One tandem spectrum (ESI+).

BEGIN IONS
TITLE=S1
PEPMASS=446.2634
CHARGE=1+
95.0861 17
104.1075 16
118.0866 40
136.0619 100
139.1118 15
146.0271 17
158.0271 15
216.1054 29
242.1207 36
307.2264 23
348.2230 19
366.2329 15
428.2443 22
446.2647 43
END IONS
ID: Small ions: 139.1118 C9H15O+, 136.0619 C5H6N5+, 118.0866 C5H12NO2+, 104.1075 C5H14NO+, 95.0861 C7H11+. No formula scored well. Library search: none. Observed at 419 s.

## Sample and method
Sample origin: Mus musculus
Acquired on: Q Exactive
Preparation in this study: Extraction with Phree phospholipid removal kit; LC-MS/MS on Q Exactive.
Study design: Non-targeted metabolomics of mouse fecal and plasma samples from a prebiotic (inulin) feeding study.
Material: feces
Extract: Phree phospholipid removal kit
Treatment: inulin prebiotic
Study: Plasma and Fecal Samples
Tags: metabolomics, plasma
